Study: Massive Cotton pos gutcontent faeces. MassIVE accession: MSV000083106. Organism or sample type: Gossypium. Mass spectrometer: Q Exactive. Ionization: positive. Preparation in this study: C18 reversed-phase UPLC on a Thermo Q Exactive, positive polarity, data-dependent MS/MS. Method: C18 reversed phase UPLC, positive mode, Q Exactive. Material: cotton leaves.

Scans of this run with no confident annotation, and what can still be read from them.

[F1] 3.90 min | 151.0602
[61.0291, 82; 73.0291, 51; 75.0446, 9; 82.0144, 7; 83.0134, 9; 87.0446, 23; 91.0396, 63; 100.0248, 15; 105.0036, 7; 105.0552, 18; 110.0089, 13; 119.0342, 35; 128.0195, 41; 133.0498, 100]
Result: Ion C5H11O5+, likely [M+H]+ of C5H10O5; structure open.
Peak formulas, by exact mass: 61.0291: C2H5O2+ (loss of C3H6O3) | 73.0291: C3H5O2+ (loss of C2H6O3) | 75.0446: C3H7O2+ (loss of C2H4O3) | 83.0134: C4H3O2+ (loss of CH8O3) | 87.0446: C4H7O2+ (loss of CH2O2 + H2O) | 91.0396: C3H7O3+ (loss of C2H4O2) | 105.0552: C4H9O3+ (loss of CH2O2) | 119.0342: C4H7O4+ (loss of CH4O) | 133.0498: C5H9O4+ (loss of H2O)
Ranked candidates for C5H10O5 [M+H]+: 5-methoxyoxolane-2,3,4-triol, COC1OC(O)C(O)C1O (14%) | not listed (86%)

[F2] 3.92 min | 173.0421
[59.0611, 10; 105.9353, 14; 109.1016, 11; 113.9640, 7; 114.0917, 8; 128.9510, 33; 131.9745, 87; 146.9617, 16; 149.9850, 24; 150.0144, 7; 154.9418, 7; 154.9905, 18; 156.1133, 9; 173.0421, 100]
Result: Ion formula C5H10NaO5+; adduct and structure open. This ion alone may not settle the call. Much of the strong signal is not assigned to this ion.

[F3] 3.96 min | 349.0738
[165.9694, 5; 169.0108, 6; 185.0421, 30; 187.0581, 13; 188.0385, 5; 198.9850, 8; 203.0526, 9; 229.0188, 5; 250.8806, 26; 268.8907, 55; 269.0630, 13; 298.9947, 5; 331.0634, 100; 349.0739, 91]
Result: Ion C11H18NaO11+, likely [M+Na]+ of C11H18O11; structure open. A better scan would help confirm this.
Peak formulas, by exact mass: 169.0108: C5H6NaO5+ | 185.0421: C6H10NaO5+ | 187.0581: C6H12NaO5+ | 198.9850: C5H4NaO7+ | 203.0526: C6H12NaO6+ | 229.0188: C5H9O10+ | 269.0630: C10H14NaO7+ (loss of CH4O4) | 331.0634: C11H16NaO10+ (loss of H2O) | 349.0739: C11H18NaO11+ (precursor)

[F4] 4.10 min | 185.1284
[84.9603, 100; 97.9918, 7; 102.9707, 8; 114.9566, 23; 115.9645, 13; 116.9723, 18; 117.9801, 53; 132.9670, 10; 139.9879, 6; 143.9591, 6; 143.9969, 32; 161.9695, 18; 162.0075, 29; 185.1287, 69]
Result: Ion formula C9H17N2O2+; adduct and structure open. This ion alone may not settle the call. Much of the strong signal is not assigned to this ion.

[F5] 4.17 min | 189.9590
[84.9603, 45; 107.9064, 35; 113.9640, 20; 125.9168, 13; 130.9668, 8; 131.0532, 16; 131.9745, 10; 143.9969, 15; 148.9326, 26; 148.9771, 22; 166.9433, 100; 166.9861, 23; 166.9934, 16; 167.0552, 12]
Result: Reads as inorganic or metal-containing ion.

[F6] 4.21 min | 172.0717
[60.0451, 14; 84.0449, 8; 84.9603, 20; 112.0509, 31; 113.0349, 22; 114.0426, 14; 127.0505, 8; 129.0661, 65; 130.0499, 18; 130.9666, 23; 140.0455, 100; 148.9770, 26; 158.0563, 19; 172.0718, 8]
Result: Ion C6H10N3O3+, likely [M+H]+ of C6H9N3O3; structure open.
Peak formulas, by exact mass: 60.0451: C2H6NO+ | 84.0449: C4H6NO+ (loss of C2H4N2O2) | 112.0509: C4H6N3O+ (loss of C2H4O2) | 113.0349: C4H5N2O2+ (loss of C2H5NO) | 127.0505: C5H7N2O2+ (loss of CH3NO) | 129.0661: C5H9N2O2+ (loss of HNCO) | 130.0499: C5H8NO3+ (loss of CH2N2) | 140.0455: C5H6N3O2+ (loss of CH4O) | 158.0563: C5H8N3O3+ (loss of CH2) | 172.0718: C6H10N3O3+ (precursor)

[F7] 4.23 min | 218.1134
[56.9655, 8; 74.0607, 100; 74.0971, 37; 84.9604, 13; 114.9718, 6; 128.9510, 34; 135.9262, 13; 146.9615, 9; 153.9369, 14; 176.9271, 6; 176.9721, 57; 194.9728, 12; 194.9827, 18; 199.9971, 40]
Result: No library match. Formula: undetermined. Low-mass fragments fit 74.0971 C4H12N+, 74.0607 C3H8NO+.

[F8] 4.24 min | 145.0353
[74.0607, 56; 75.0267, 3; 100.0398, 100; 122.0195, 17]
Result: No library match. Formula: undetermined. Low-mass fragments fit 74.0607 C3H8NO+.

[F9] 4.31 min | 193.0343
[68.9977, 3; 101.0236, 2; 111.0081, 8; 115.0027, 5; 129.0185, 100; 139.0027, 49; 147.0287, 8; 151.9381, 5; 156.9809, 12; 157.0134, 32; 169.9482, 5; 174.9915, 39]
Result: Tentatively Citric acid, O=C(O)CC(O)(CC(=O)O)C(=O)O (C6H8O7, [M+H]+). Likely class: Carboxylic acids and derivatives.
Peak formulas, by exact mass: 111.0081: C5H3O3+ (loss of CH6O4) | 115.0027: C4H3O4+ (loss of C2H6O3) | 129.0185: C5H5O4+ (loss of CH2O2 + H2O) | 147.0287: C5H7O5+ (loss of CH2O2) | 157.0134: C6H5O5+ (loss of 2 H2O)
Ranked candidates for C6H8O7 [M+H]+: Citric acid, O=C(O)CC(O)(CC(=O)O)C(=O)O (70%) | not listed (30%)

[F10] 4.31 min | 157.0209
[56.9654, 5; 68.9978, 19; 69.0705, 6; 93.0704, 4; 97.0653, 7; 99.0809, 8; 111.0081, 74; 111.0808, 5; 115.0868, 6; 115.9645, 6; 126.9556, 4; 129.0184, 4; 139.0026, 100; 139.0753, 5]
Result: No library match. Formula: undetermined.

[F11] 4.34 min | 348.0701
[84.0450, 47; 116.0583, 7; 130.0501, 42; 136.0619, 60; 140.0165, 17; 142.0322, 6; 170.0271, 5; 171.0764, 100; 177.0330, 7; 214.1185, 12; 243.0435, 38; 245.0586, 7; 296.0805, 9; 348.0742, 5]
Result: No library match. Candidate ion formulas, none certain: C10H15N5O7P+ 0.51. The first would be C10H14N5O7P as [M+H]+. Assuming C10H15N5O7P+: peaks explained: 171.0764 C7H11N2O3+, 136.0619 C5H6N5+, 130.0501 C5H8NO3+, 84.0450 C4H6NO+.

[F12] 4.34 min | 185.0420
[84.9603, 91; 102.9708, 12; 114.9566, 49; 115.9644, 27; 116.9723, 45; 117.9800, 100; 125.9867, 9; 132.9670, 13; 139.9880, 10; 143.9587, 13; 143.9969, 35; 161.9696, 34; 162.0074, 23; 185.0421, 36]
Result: Reads as inorganic or metal-containing ion.

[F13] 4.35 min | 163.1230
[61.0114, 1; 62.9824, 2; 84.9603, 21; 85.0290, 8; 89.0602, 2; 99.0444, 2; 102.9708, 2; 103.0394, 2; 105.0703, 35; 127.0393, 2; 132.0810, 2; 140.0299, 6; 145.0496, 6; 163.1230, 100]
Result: Ion C10H15N2+, likely [M+H]+ of C10H14N2; structure open.

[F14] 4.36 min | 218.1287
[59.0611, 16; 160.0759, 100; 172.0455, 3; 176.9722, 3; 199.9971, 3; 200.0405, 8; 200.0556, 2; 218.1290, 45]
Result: Ion C12H16N3O+, likely [M+H]+ of C12H15N3O; structure open. Likely class: Indoles and derivatives.
Peak formulas, by exact mass: 59.0611: C2H7N2+ | 160.0759: C10H10NO+ (loss of C2H6N2) | 218.1290: C12H16N3O+ (precursor)

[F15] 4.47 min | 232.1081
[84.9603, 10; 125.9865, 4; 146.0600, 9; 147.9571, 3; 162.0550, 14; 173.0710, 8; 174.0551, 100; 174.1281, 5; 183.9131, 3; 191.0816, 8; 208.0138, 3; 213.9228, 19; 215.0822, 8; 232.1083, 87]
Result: Ion formula probably C12H14N3O2+. This spectrum alone may not be enough to confirm it.
Peak formulas, by exact mass: 146.0600: C9H8NO+ (loss of C3H6N2O) | 162.0550: C9H8NO2+ (loss of C3H6N2) | 173.0710: C10H9N2O+ (loss of C2H5NO) | 174.0551: C10H8NO2+ (loss of C2H6N2) | 191.0816: C10H11N2O2+ (loss of C2H3N) | 215.0822: C12H11N2O2+ (loss of NH3) | 232.1083: C12H14N3O2+ (precursor)

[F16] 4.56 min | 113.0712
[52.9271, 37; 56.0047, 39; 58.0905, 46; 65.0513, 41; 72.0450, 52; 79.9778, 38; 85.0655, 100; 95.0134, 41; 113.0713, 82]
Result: Ion formula probably C5H9N2O+. A better scan would help confirm this.

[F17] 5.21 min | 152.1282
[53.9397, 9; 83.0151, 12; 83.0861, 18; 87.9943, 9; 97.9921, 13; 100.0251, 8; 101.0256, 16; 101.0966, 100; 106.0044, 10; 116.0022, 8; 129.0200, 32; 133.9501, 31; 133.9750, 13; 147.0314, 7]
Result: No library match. Formula: undetermined.

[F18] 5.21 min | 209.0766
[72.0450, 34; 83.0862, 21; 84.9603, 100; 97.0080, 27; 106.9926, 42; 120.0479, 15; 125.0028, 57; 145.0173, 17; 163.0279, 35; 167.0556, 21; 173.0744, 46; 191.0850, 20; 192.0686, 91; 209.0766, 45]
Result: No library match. Formula: undetermined. Low-mass fragments fit 83.0862 C6H11+, 72.0450 C3H6NO+.

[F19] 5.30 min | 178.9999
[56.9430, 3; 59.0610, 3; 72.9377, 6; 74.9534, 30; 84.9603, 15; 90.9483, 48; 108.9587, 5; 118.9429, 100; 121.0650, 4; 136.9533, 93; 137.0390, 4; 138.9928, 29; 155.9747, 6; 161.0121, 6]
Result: Reads as inorganic or metal-containing ion.

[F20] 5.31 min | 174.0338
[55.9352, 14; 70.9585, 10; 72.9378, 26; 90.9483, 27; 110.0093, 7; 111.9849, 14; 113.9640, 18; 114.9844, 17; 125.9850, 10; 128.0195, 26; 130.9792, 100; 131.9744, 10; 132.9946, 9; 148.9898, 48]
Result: Reads as inorganic or metal-containing ion.

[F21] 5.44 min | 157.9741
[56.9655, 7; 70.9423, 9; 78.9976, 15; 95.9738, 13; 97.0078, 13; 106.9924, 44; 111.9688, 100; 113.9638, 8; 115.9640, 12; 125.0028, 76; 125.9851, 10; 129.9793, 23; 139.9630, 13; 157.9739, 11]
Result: Reads as inorganic or metal-containing ion. A better scan would help confirm this.

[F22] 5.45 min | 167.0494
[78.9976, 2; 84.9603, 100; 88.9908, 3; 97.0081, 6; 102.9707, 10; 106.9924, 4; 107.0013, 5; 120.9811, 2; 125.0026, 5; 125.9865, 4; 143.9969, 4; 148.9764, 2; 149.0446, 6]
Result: Reads as calcium adduct ion (CaC6H11N2O+).

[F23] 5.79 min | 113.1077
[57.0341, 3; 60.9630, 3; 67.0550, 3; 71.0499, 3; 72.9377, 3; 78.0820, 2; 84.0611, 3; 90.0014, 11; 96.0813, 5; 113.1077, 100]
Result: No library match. Formula: undetermined. Precursor loses NH3 to 96.0813. Low-mass fragments fit 96.0813 C6H10N+, 67.0550 C5H7+.

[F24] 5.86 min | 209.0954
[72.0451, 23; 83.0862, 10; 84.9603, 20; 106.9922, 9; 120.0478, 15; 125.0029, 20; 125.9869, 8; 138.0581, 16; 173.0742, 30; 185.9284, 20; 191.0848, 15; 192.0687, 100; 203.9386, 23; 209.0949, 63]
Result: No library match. Candidate ion formulas, none certain: C7H17N2O3S+ 0.81. The first would be C7H16N2O3S as [M+H]+. Assuming C7H17N2O3S+: assigned ions: 192.0687 C7H14NO3S+, 191.0848 C7H15N2O2S+, 173.0742 C7H13N2OS+, 138.0581 C4H12NO2S+, 120.0478 C4H10NOS+, 83.0862 C6H11+, 72.0451 C3H6NO+. Precursor loses NH3 to 192.0687, H2O to 191.0848, 2 H2O to 173.0742.

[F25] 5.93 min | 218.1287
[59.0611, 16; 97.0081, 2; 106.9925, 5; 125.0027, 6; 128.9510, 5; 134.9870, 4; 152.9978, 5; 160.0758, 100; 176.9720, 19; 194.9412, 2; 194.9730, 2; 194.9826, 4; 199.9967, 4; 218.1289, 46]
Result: Ion C12H16N3O+, likely [M+H]+ of C12H15N3O; structure open. Likely class: Indoles and derivatives.
Peak formulas, by exact mass: 59.0611: C2H7N2+ | 160.0758: C10H10NO+ (loss of C2H6N2) | 218.1289: C12H16N3O+ (precursor)

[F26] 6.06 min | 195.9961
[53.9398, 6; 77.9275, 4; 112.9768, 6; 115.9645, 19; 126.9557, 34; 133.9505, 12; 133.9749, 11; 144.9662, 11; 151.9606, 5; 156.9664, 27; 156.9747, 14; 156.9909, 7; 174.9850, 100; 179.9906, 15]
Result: Reads as inorganic or metal-containing ion.

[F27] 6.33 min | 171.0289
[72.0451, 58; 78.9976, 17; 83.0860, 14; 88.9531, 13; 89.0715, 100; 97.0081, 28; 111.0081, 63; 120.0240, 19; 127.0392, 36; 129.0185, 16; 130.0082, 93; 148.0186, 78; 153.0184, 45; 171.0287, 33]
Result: Ion C7H7O5+, likely [M+H]+ of C7H6O5; structure open.

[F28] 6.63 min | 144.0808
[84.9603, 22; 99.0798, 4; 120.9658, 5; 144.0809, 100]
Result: Ion formula probably C10H10N+.

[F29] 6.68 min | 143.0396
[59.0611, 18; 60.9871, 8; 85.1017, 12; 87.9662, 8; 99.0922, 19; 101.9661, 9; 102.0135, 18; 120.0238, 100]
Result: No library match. Formula: undetermined.
